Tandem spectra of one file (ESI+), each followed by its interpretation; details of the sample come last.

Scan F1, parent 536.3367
60.081:4 [C3H10N+] 86.096:18 [C5H12N+] 95.085:2 104.107:71 [C5H14NO+] 105.110:3 125.000:6 [C2H6O4P+] 184.073:100 [C5H15NO4P+] 185.077:5 518.324:2 536.336:10 [C26H51NO8P+ precursor]
Interpretation: A weak lead: LPC 18:2;O, C26H50NO8P, [M+H]+. tR 4.7 min.

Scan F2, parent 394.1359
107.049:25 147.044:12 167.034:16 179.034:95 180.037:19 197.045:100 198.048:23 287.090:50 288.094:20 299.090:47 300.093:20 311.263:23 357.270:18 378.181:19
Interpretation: C23H21O6+; most likely C23H20O6 as [M+H]+. No structure assigned. The selected precursor is its M+1 isotope peak. tR 4.8 min.

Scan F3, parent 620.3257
85.065:4 [C5H9O+] 126.022:100 [C2H8NO3S+] 147.117:5 [C11H15+] 159.117:6 [C12H15+] 161.133:7 [C12H17+] 199.148:4 [C15H19+] 208.064:4 [C7H14NO4S+] 319.241:6 [C24H31+] 337.252:14 [C24H33O+] 338.256:4 355.263:8 [C24H35O2+] 462.266:12 [C26H40NO4S+] 463.271:4 480.278:9
Interpretation: C33H50NO8S+; most likely C33H49NO8S as [M+H]+. No structure assigned. Likely class: Steroids and steroid derivatives. tR 4.8 min.

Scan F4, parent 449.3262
81.070:36 [C6H9+] 95.085:44 [C7H11+] 107.086:24 [C8H11+] 109.101:29 [C8H13+] 119.086:21 [C9H11+] 121.101:28 [C9H13+] 145.101:21 [C11H13+] 147.117:24 [C11H15+] 153.041:100 159.117:27 [C12H15+] 271.205:22 [C19H27O+] 395.295:43 [C27H39O2+ loss of 3 H2O] 413.305:78 [C27H41O3+ loss of 2 H2O] 414.308:30
Interpretation: Composition C27H45O5+; not identified further. Likely class: Steroids and steroid derivatives. tR 4.7 min.

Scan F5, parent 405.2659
95.086:10 [C7H11+] 145.101:20 [C11H13+] 147.117:35 [C11H15+] 193.050:14 [C10H9O4+] 307.241:11 [C23H31+ loss of CH6O5] 325.252:79 [C23H33O+ loss of CH4O4] 333.221:18 [C24H29O+ loss of H8O4] 335.237:11 351.232:33 [C24H31O2+ loss of 3 H2O] 353.248:36 369.243:14 [C24H33O3+ loss of 2 H2O] 371.258:100 372.262:13 389.269:23
Interpretation: C24H37O5+; most likely C24H36O5 as [M+H]+. No structure assigned. Likely class: Steroids and steroid derivatives. A better scan would help confirm this. tR 4.8 min.
Chance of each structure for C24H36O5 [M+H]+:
  6,7-diketolithocholic acid, CC(CCC(=O)O)C1CCC2C3C(=O)C(=O)C4CC(O)CCC4(C)C3CCC12C: 6%
  3alpha-Hydroxy-1,7-dioxo-5beta-cholan-24-oic Acid, CC(CCC(=O)O)C1CCC2C3C(=O)CC4CC(O)CC(=O)C4(C)C3CCC12C: 5%
  3alpha,12alpha-Dihydroxy-6-oxo-5beta-chol-7-en-24-oic Acid, CC(CCC(=O)O)C1CCC2C3=CC(=O)C4CC(O)CCC4(C)C3CC(O)C21C: 4%
  2beta,3beta-Dihydroxy-6-oxo-5alpha-chol-7-en-24-oic acid, CC(CCC(=O)O)C1CCC2C3=CC(=O)C4CC(O)C(O)CC4(C)C3CCC21C: 4%
  none of these: 81%

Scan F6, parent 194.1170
58.066:20 [C3H8N+] 67.055:7 [C5H7+] 81.070:8 [C6H9+] 93.070:8 [C7H9+] 95.049:86 [C6H7O+ loss of C5H9NO] 113.964:8 121.030:8 123.081:12 [C8H11O+ loss of C3H5NO] 135.044:57 [C8H7O2+ loss of C3H9N] 135.118:7 136.049:7 149.060:27 [C9H9O2+ loss of C2H7N] 167.070:100 194.118:100 [C11H16NO2+ precursor]
Interpretation: C11H16NO2+; most likely C11H15NO2 as [M+H]+. No structure assigned. tR 4.9 min.

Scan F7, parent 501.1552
87.055:31 107.049:61 [C7H7O+] 119.086:23 [C9H11+] 165.018:24 [C8H5O4+] 177.018:23 [C9H5O4+] 183.029:32 [C8H7O5+] 195.029:100 [C9H7O5+] 271.060:29 [C15H11O5+] 289.070:34 [C15H13O6+] 301.070:49 [C16H13O6+] 313.070:71 [C17H13O6+] 395.112:50 [C22H19O7+] 407.113:75 [C23H19O7+ loss of C6H6O] 408.115:19
Interpretation: Tentative composition C29H25O8+. A better scan would help confirm this. tR 4.9 min.
Chance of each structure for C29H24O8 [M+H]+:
  gericudranin D, O=C1c2c(O)c(Cc3ccc(O)cc3)c(O)c(Cc3ccc(O)cc3)c2OC(c2ccc(O)cc2)C1O: 20%
  none of these: 80%

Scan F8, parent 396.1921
81.070:4 [C6H9+] 85.029:3 107.049:4 [C7H7O+] 119.086:64 [C9H11+] 272.128:5 [C16H18NO3+] 301.161:3 304.144:6 [C19H18N3O+ loss of C3H8O3] 318.159:5 [C20H20N3O+ loss of C2H6O3] 319.167:9 348.177:3 378.136:5 378.181:100 [C22H24N3O3+ loss of H2O] 379.184:30 380.193:4
Interpretation: Tentative composition C22H26N3O4+. tR 4.9 min.

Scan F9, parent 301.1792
81.070:12 [C6H9+] 95.086:16 [C7H11+] 109.101:50 [C8H13+] 123.080:12 [C8H11O+] 131.086:64 [C10H11+] 133.101:10 [C10H13+] 143.086:12 [C11H11+] 147.117:12 [C11H15+] 173.133:9 [C13H17+] 239.179:10 [C18H23+ loss of CH2O3] 255.178:44 256.177:10 257.190:39 [C18H25O+ loss of CO2] 301.180:100 [C19H25O3+ precursor]
Interpretation: C19H25O3+; most likely C19H24O3 as [M+H]+. No structure assigned. A better scan would help confirm this. tR 4.8 min.
Chance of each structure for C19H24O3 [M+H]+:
  Angustanoic acid G, CC(=O)c1ccc2c(c1)CCC1C(C)(C(=O)O)CCCC21C: 44%
  none of these: 56%

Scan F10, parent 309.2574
81.070:7 [C6H9+] 93.070:6 [C7H9+] 95.085:7 [C7H11+] 107.085:9 [C8H11+] 145.101:53 [C11H13+] 147.117:8 [C11H15+] 149.132:18 [C11H17+] 159.117:6 [C12H15+] 199.148:9 [C15H19+] 201.164:11 [C15H21+] 213.164:9 [C16H21+ loss of C7H12] 215.179:8 [C16H23+ loss of C7H10] 227.179:7 [C17H23+ loss of C6H10] 309.257:100 [C23H33+ precursor]
Interpretation: Tentative composition C23H33+. tR 4.8 min.

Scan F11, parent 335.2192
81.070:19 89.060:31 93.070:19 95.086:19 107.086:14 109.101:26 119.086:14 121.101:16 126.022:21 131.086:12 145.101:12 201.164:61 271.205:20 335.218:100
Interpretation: Mass differences fit CH2O2 + H2O to 271.205. Ranked ion formulas (unconfirmed): C20H31O4+ 0.77; C18H32NaO4+ 0.09. Under C20H31O4+: main product ions: 271.205 C19H27O+, 201.164 C15H21+, 145.101 C11H13+, 131.086 C10H11+, 121.101 C9H13+, 119.086 C9H11+, 109.101 C8H13+, 107.086 C8H11+, 95.086 C7H11+, 93.070 C7H9+, 81.070 C6H9+. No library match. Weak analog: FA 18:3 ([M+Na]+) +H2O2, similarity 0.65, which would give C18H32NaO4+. tR 4.8 min.

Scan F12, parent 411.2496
60.081:7 67.055:6 [C5H7+] 81.070:9 [C6H9+] 85.028:12 [C4H5O2+] 93.070:6 [C7H9+] 95.086:11 [C7H11+] 107.049:6 [C7H7O+] 107.086:7 [C8H11+] 109.101:10 [C8H13+] 121.101:16 [C9H13+] 135.117:10 [C10H15+] 191.180:8 [C14H23+] 378.182:6 411.250:100 [C24H36NaO4+ precursor]
Interpretation: Tentative composition C24H36NaO4+. A better scan would help confirm this. tR 4.9 min.

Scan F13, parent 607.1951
107.049:100 [C7H7O+] 151.039:9 [C8H7O3+] 165.018:14 [C8H5O4+] 183.029:19 [C8H7O5+] 195.029:39 [C9H7O5+] 213.091:50 [C14H13O2+] 271.060:18 [C15H11O5+] 289.070:11 [C15H13O6+] 301.070:27 [C16H13O6+] 313.070:37 [C17H13O6+] 365.102:9 [C21H17O6+] 395.113:14 [C22H19O7+] 407.113:32 [C23H19O7+] 408.116:10
Interpretation: C36H31O9+; most likely C36H30O9 as [M+H]+. No structure assigned. tR 4.8 min.

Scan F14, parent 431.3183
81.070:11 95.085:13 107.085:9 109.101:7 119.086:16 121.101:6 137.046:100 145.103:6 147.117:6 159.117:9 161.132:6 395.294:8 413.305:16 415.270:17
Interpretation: Composition C27H43O4+; not identified further. A better scan would help confirm this. Much of the strong signal is not assigned to this ion. tR 4.8 min.

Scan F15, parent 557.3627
81.070:14 [C6H9+] 85.028:17 [C4H5O2+] 95.085:21 [C7H11+] 104.107:18 [C5H14NO+] 121.101:14 [C9H13+] 147.117:13 [C11H15+] 159.117:12 [C12H15+] 161.132:17 [C12H17+] 173.133:12 [C13H17+] 201.164:25 [C15H21+] 379.299:32 504.314:100 [C29H46NO4S+ loss of 2 H2O + NH3] 505.318:35 506.326:13
Interpretation: C29H53N2O6S+; most likely C29H49NO6S as [M+NH4]+. No structure assigned. Likely class: Steroids and steroid derivatives. tR 4.7 min.

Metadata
Species: Mus musculus
Mass spectrometer: Q-Exactive
Preparation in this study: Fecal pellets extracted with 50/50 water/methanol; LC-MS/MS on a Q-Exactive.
Sample metadata: extract: 50/50 water/methanol; medium: high-fat diet; material: feces; dose: 8 weeks; treatment: intermittent hypoxia (IHH); time: collection 13; genotype: LDLR knockout; cage: 2; setting: In chamber; latitude and longitude as deposited: 32.84 N, 117.26 W
Title: Mouse Fecal Metabolites
